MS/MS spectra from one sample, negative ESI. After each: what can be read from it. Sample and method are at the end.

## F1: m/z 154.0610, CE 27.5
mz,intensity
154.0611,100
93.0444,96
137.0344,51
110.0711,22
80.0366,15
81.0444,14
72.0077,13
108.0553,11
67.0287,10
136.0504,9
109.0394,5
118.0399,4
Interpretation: Losses from the precursor: NH3 to 137.0344, CO2 to 110.0711, CH2O2 to 108.0553.

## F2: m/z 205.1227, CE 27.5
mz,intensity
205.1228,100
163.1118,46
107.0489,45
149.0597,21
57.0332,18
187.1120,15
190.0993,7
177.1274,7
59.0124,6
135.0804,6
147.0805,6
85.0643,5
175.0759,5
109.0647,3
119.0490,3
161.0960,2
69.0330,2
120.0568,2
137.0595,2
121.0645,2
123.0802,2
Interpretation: Losses from the precursor: H2O to 187.1120, CO to 177.1274, C2H2O to 163.1118, C4H8 to 149.0597.

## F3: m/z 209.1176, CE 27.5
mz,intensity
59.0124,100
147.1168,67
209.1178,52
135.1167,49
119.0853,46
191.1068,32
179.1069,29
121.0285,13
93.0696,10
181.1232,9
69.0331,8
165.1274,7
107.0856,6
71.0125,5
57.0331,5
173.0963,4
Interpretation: Losses from the precursor: H2O to 191.1068, CH2O to 179.1069, C2H2O3 to 135.1167.

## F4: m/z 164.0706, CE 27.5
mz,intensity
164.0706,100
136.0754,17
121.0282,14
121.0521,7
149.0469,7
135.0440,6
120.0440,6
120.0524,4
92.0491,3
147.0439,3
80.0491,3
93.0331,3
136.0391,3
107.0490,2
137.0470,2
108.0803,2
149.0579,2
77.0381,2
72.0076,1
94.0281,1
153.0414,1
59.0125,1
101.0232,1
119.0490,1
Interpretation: Losses from the precursor: NH3 to 147.0439, CO to 136.0754, C2H4 to 136.0391. Fragments with one fitting formula: 149.0469 C6H5N4O-, 137.0470 C5H5N4O-, 121.0521 C5H5N4-.

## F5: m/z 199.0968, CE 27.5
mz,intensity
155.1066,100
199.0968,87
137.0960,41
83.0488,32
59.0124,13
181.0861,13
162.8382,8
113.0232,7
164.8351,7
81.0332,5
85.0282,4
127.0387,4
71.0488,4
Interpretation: Losses from the precursor: H2O to 181.0861, CO2 to 155.1066.

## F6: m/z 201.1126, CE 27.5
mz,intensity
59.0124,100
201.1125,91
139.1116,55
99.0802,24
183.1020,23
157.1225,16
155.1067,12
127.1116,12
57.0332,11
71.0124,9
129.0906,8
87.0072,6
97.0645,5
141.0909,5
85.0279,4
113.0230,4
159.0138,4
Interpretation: Ion formula probably C10H17O4-.

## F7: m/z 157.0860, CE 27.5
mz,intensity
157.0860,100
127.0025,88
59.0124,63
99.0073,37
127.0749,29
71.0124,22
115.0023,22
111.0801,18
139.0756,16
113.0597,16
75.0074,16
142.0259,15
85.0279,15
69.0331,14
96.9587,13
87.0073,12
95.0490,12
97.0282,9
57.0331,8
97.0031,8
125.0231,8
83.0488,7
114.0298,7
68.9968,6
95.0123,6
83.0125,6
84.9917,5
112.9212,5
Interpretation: Losses from the precursor: H2O to 139.0756, CH2O to 127.0749, CH2O2 to 111.0801.

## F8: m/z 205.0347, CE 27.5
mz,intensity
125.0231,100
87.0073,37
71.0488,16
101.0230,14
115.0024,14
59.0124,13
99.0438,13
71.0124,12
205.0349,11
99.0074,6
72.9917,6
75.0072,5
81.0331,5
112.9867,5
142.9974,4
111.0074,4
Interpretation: Ion formula probably C7H9O7-. The call may need more than this one scan.

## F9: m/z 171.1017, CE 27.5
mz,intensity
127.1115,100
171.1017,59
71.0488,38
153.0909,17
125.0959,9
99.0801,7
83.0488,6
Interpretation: Losses from the precursor: H2O to 153.0909, CO2 to 127.1115.

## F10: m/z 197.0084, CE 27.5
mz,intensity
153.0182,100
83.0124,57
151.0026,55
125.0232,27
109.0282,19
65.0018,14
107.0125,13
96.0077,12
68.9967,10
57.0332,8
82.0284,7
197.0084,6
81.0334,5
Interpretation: Losses from the precursor: CO2 to 153.0182, CH2O2 to 151.0026.

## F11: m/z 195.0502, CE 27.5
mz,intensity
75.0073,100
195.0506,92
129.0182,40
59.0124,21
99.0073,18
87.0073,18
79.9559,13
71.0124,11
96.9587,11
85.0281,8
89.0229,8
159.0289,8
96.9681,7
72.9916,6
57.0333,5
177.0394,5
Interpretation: Ion formula probably C6H11O7-. The call may need more than this one scan.

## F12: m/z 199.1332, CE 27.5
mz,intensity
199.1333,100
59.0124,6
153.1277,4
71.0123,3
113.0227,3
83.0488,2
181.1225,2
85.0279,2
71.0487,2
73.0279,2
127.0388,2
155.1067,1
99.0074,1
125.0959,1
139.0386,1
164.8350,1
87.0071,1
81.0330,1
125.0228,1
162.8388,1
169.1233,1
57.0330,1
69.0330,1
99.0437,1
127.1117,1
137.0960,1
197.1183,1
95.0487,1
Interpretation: Losses from the precursor: H2O to 181.1225, CH2O to 169.1233, CH2O2 to 153.1277. Fragments with one fitting formula: 169.1233 C10H17O2-.

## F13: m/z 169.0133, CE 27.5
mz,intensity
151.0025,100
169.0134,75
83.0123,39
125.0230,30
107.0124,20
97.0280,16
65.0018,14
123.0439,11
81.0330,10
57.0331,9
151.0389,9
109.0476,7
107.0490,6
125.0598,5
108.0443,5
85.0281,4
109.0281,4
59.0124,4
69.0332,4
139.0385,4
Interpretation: Losses from the precursor: H2O to 151.0025, CO2 to 125.0230, C3H2O3 to 83.0123.

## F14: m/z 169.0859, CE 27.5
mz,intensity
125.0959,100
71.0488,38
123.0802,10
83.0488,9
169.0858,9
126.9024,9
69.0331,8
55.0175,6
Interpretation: Losses from the precursor: CO2 to 125.0959, CH2O2 to 123.0802.

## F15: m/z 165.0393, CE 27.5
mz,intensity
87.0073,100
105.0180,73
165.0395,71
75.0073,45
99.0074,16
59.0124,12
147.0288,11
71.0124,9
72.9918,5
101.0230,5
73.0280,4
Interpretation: Losses from the precursor: H2O to 147.0288, C2H4O2 to 105.0180.

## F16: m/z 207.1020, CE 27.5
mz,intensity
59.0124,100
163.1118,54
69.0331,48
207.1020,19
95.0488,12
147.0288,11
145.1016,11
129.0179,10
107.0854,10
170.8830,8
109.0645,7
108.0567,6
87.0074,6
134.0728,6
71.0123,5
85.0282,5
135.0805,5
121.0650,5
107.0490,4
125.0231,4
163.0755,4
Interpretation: Losses from the precursor: CO2 to 163.1118. Fragments with one fitting formula: 134.0728 C7H8N3-.

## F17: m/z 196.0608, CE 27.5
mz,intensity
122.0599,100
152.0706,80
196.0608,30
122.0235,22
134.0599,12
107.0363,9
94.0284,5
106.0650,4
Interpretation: Losses from the precursor: CO2 to 152.0706, C2H2O3 to 122.0599. Fragments with one fitting formula: 107.0363 C4H3N4-.

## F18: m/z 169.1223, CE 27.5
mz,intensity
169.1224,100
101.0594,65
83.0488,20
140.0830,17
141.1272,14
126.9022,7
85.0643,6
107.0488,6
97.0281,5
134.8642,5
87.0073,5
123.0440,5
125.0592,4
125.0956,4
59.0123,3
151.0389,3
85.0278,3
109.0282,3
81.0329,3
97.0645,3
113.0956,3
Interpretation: Losses from the precursor: CO to 141.1272, C5H8 to 101.0594. Fragments with one fitting formula: 140.0830 C6H10N3O-.

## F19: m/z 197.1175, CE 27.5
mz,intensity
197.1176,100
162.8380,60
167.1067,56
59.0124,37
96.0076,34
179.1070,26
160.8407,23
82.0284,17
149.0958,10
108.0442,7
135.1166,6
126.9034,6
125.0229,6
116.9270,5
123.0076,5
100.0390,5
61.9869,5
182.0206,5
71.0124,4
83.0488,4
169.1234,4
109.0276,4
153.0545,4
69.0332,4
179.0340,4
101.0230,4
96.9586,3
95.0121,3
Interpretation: Losses from the precursor: H2O to 179.1070, CH2O to 167.1067. Fragments with one fitting formula: 169.1234 C10H17O2-.

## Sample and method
Study organism: Physcomitrium patens
Mass spectrometer: Q Exactive
Data set: Reference metabolome of Physcomitrium patens, several tissues, redundant spectra removed
